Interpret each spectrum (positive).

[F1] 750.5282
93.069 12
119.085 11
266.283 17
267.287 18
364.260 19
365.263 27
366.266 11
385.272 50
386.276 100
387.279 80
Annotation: Low-mass fragments fit 119.085 C9H11+, 93.069 C7H9+. RT 54.7 min.

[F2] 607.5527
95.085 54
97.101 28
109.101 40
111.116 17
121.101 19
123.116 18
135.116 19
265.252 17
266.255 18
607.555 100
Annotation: Formula candidates: C41H71N2O+ (score 0.23, explains 63%). Low-mass fragments fit 135.116 C10H15+, 123.116 C9H15+, 121.101 C9H13+, 111.116 C8H15+, 109.101 C8H13+, 97.101 C7H13+, 95.085 C7H11+. RT 52.8 min.

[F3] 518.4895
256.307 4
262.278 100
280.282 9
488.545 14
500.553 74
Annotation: The ion is C34H64NO2+. This scan alone may not settle the call. Much of the strong signal is not assigned to this ion. RT 53.2 min.

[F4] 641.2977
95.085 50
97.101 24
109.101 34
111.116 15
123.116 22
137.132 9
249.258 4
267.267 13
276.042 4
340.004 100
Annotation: Low-mass fragments fit 137.132 C10H17+, 123.116 C9H15+, 111.116 C8H15+, 109.101 C8H13+, 97.101 C7H13+, 95.085 C7H11+. RT 53.0 min.

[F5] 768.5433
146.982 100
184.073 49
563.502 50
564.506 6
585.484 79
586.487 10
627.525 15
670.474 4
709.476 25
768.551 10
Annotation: Tentative composition C41H80NNaO8P+. Class: Glycerophospholipids. RT 53.9 min.
Peak formulas, by exact mass: 146.982 C2H5NaO4P+; 709.476 C38H71NaO8P+ (C3H9N lost); 768.551 C41H80NNaO8P+ (precursor)

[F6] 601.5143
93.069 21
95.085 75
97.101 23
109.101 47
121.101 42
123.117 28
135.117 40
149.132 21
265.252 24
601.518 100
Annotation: Ion C39H69O4+, likely [M+H-H2O]+ of C39H70O5; structure open. RT 54.4 min.
Peak formulas, by exact mass: 93.069 C7H9+; 95.085 C7H11+; 97.101 C7H13+; 109.101 C8H13+; 121.101 C9H13+; 123.117 C9H15+; 135.117 C10H15+; 149.132 C11H17+; 265.252 C18H33O+; 601.518 C39H69O4+ (precursor)

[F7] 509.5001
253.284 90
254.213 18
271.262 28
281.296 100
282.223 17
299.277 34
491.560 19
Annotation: The ion is C32H65N2O2+. This scan alone may not settle the call. Much of the strong signal is not assigned to this ion. RT 54.3 min.

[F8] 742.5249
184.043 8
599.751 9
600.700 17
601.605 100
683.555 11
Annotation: Tentative composition C41H75NO8P+. The selected precursor is its M+2 isotope peak. RT 53.6 min.

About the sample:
Source: Homo sapiens
Acquired on: LTQ Orbitrap Velos
Preparation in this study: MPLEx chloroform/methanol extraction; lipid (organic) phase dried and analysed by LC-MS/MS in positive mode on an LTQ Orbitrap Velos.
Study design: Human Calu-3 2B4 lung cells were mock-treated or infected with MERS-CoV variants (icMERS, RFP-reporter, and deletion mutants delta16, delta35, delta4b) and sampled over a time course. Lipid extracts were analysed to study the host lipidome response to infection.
Material: Calu-3 2B4 cells
Treatment: MERS-CoV delta16 mutant infection
Time: 3 hours
Method: lipidomics, positive mode
Title: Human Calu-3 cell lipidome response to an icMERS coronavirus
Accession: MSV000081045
